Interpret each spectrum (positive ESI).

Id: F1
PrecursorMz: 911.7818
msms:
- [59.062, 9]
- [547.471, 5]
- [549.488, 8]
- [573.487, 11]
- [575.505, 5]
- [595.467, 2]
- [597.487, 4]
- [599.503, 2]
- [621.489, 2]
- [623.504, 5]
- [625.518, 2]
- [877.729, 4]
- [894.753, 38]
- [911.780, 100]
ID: Best ion formula, uncertain: C57H103N2O6+. This ion alone may not settle the call. Confidence 0.89. RT 10.1 min.
Peaks: 911.780 C57H103N2O6+ (precursor) | 894.753 C57H100NO6+ loss of NH3 | 595.467 C34H63N2O6+ | 575.505 C37H67O4+

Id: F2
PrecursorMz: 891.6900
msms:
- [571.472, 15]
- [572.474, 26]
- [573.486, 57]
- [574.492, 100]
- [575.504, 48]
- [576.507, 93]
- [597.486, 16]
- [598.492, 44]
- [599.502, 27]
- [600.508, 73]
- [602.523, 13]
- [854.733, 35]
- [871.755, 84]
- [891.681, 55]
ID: Best ion formula, uncertain: C55H96KO6+. RT 10.1 min.
Peaks: 891.681 C55H96KO6+ (precursor) | 602.523 C41H71K+• | 599.502 C39H67O4+ | 598.492 C41H67K+• | 576.507 C39H69K+• | 575.504 C37H67O4+ | 574.492 C39H67K+• | 573.486 C37H65O4+ | 572.474 C39H65K+• | 571.472 C37H63O4+

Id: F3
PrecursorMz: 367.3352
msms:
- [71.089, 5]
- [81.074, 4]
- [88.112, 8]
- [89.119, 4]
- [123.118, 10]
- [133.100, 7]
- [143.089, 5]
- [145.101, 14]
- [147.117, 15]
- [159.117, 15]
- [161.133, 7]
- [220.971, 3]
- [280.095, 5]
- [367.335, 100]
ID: Best ion formula, uncertain: C27H43+. Confidence 0.76. RT 9.8 min.
Peaks: 367.335 C27H43+ (precursor) | 161.133 C12H17+ | 159.117 C12H15+ | 147.117 C11H15+ | 145.101 C11H13+ | 123.118 C9H15+

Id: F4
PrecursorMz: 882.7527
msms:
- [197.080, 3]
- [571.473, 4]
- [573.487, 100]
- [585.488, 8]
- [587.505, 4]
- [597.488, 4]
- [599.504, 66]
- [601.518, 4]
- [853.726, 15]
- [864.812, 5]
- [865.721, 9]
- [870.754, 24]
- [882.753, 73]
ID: Best ion formula, uncertain: C56H100NO6+. Confidence 0.90. RT 10.0 min.
Peaks: 882.753 C56H100NO6+ (precursor) | 853.726 C55H97O6+ loss of CH3N | 599.504 C39H67O4+ | 587.505 C38H67O4+ | 585.488 C38H65O4+ | 573.487 C37H65O4+

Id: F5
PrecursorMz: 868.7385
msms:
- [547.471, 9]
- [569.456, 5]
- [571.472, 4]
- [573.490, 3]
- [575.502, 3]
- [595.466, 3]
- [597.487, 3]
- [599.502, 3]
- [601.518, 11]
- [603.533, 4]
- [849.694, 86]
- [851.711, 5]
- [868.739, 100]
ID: Ion formula C55H98NO6+; adduct and structure open. RT 10.0 min.

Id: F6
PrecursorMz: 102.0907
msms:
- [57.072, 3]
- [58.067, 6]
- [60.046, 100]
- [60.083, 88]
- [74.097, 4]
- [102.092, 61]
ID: Best ion formula, uncertain: C5H12NO+. RT 10.0 min.

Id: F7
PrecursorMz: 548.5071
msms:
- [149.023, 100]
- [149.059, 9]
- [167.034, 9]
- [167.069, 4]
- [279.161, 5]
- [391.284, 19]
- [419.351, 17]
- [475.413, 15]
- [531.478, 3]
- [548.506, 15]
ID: Ion formula C35H66NO3+; adduct and structure open. RT 9.7 min.

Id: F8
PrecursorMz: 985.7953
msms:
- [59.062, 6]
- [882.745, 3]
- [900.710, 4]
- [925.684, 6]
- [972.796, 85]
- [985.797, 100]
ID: Ion formula C63H105N2O6+; adduct and structure open. This ion alone may not settle the call. RT 10.0 min.

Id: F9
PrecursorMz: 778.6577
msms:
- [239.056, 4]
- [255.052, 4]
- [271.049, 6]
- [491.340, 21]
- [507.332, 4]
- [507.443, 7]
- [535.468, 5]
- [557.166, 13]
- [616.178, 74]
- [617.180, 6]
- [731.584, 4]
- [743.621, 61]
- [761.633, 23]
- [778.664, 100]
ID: Precursor loses NH3 to 761.633, H2O + NH3 to 743.621. RT 9.8 min.

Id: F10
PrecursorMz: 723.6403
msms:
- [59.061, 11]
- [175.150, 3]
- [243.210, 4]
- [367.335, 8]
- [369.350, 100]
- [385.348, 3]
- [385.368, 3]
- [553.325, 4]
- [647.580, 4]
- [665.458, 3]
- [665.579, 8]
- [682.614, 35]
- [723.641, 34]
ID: Best ion formula, uncertain: C47H83N2O3+. This ion alone may not settle the call. Confidence 0.85. RT 9.9 min.
Peaks: 723.641 C47H83N2O3+ (precursor) | 682.614 C45H80NO3+ loss of C2H3N | 367.335 C27H43+ | 243.210 C18H27+ | 59.061 C2H7N2+

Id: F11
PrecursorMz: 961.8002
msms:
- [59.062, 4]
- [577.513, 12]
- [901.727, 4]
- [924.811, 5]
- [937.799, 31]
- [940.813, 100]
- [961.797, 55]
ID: Ion formula C61H105N2O6+; adduct and structure open. This ion alone may not settle the call. RT 10.1 min.

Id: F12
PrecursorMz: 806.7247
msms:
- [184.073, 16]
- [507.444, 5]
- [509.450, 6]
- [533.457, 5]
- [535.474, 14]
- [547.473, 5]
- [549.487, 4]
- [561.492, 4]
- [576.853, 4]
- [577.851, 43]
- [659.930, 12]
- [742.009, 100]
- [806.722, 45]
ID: Best ion formula, uncertain: C50H96NO6+. RT 10.1 min.

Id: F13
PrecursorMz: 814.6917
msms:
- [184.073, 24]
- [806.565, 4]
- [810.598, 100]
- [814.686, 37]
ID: Best ion formula, uncertain: C51H92NO6+. Much of the strong signal is not assigned to this ion. RT 9.6 min.

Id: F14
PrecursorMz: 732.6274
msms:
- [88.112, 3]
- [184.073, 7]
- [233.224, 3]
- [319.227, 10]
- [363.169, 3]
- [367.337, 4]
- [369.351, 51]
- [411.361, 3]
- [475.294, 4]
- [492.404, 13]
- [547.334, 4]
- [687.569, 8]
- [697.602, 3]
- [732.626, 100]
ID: Tentatively the lipid CE 22:5;O (C49H78O3, [M+NH4]+). Confidence 0.56. RT 9.5 min.
Peaks: 732.626 C49H82NO3+ (precursor) | 687.569 C47H75O3+ loss of C2H7N | 411.361 C29H47O+ | 369.351 C27H45+ | 367.337 C27H43+ | 319.227 C20H31O3+

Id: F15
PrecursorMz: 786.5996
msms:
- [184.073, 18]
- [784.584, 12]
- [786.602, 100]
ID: Best ion formula, uncertain: C44H85NO8P+. Confidence 0.90. RT 9.6 min.
Peaks: 786.602 C44H85NO8P+ (precursor) | 184.073 C5H15NO4P+

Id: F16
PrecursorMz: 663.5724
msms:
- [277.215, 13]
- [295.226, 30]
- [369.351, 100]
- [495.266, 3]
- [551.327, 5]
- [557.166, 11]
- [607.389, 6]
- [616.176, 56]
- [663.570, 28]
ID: C45H75O3+; most likely C45H74O3 as [M+H]+. No structure assigned. Confidence 0.95. RT 9.5 min.
Peaks: 663.570 C45H75O3+ (precursor) | 369.351 C27H45+ | 295.226 C18H31O3+ | 277.215 C18H29O2+
Ranked candidates for C45H74O3 [M+H]+: CCCCCc1oc(CCCCCCC(=O)OC2CCC3(C)C(=CCC4C3CCC3(C)C(C(C)CCCC(C)C)CCC43)C2)c(C)c1C, p=0.14 | something else, p=0.86

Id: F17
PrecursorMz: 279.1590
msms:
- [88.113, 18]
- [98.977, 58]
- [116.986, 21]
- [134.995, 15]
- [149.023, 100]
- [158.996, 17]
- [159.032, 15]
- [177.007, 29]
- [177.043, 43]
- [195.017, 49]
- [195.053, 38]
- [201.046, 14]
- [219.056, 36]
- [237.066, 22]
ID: C16H23O4+; most likely C16H22O4 as [M+H]+. No structure assigned. Much of the strong signal is not assigned to this ion. RT 9.8 min.

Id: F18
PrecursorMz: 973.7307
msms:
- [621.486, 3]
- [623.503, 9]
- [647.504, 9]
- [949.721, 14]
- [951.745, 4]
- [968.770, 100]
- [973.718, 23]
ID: Best ion formula, uncertain: C63H98NaO6+. This scan alone may not settle the call. RT 10.0 min.

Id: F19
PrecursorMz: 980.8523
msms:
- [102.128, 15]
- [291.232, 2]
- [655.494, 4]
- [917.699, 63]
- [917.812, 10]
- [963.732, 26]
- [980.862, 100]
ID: Best ion formula, uncertain: C63H112NO6+. What was isolated is the M+2 isotope of that ion. RT 10.1 min.

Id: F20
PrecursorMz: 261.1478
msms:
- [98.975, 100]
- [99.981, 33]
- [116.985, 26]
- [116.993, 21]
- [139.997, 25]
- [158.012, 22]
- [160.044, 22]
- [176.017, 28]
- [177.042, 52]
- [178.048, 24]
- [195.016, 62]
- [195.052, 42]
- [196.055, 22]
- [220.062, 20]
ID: Best ion formula, uncertain: C16H21O3+. This ion alone may not settle the call. Much of the strong signal is not assigned to this ion. RT 9.7 min.

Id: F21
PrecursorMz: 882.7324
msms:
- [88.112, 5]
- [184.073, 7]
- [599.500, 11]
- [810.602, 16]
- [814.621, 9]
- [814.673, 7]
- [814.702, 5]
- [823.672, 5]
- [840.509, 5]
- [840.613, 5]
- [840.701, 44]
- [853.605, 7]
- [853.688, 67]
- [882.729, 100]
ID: Precursor loses C5H8 to 814.673. Fragments with one fitting formula: 88.112 C5H14N+. RT 9.6 min.

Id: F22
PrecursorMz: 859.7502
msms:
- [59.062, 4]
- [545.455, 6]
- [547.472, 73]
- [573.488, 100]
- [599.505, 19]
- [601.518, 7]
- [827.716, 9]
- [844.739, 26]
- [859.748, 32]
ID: Best ion formula, uncertain: C53H99N2O6+. This ion alone may not settle the call. Confidence 0.85. RT 10.0 min.
Peaks: 859.748 C53H99N2O6+ (precursor) | 599.505 C39H67O4+ | 573.488 C37H65O4+ | 547.472 C35H63O4+

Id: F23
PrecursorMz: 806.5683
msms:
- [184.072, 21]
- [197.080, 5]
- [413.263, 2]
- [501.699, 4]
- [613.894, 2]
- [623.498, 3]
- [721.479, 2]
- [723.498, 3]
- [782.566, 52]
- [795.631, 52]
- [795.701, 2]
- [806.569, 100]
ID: Ion formula C46H81NO8P+; adduct and structure open. This scan alone may not settle the call. RT 9.6 min.

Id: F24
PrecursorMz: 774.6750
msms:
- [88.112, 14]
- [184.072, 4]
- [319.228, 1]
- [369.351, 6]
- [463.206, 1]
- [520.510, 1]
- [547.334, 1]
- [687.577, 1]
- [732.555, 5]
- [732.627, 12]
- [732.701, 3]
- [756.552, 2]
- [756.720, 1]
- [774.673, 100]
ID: Precursor loses C3H6 to 732.627. Fragments with one fitting formula: 88.112 C5H14N+. RT 9.5 min.

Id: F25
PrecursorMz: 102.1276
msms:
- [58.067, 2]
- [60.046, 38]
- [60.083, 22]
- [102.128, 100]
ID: Best ion formula, uncertain: C6H16N+. RT 9.6 min.

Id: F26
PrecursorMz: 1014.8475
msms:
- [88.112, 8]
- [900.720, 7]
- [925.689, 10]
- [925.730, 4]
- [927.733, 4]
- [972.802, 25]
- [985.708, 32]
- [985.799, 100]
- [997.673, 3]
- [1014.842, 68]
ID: Best ion formula, uncertain: C66H112NO6+. This scan alone may not settle the call. Much of the strong signal is not assigned to this ion. RT 10.0 min.

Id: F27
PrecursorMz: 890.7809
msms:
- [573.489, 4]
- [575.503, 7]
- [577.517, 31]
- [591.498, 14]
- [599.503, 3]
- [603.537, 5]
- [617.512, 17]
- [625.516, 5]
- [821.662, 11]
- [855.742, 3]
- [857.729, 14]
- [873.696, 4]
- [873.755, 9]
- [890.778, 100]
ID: Best ion formula, uncertain: C55H104NO7+. RT 9.8 min.
Peaks: 890.778 C55H104NO7+ (precursor) | 873.755 C55H101O7+ loss of NH3 | 855.742 C55H99O6+ loss of H2O + NH3 | 617.512 C39H69O5+ | 603.537 C39H71O4+ | 591.498 C37H67O5+ | 577.517 C37H69O4+ | 575.503 C37H67O4+ | 573.489 C37H65O4+

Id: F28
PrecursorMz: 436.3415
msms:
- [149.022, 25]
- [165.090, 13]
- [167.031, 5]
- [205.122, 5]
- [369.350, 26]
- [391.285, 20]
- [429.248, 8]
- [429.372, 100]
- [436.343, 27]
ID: Ion formula C26H46NO4+; adduct and structure open. This scan alone may not settle the call. Much of the strong signal is not assigned to this ion. RT 9.8 min.

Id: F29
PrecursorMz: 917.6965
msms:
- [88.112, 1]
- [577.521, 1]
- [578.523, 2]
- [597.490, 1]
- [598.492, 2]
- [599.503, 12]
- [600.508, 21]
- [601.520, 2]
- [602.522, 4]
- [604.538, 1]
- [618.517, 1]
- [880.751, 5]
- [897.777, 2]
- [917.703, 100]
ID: Best ion formula, uncertain: C57H98KO6+. RT 10.1 min.
Peaks: 917.703 C57H98KO6+ (precursor) | 602.522 C41H71K+• | 601.520 C39H69O4+ | 600.508 C39H68O4+• | 599.503 C39H67O4+ | 598.492 C41H67K+• | 597.490 C39H65O4+ | 577.521 C37H69O4+

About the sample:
Organism or sample type: Mus musculus
Time: 10 months
Treatment: maternal Mediterranean diet plus BPA
Material: plasma
Title: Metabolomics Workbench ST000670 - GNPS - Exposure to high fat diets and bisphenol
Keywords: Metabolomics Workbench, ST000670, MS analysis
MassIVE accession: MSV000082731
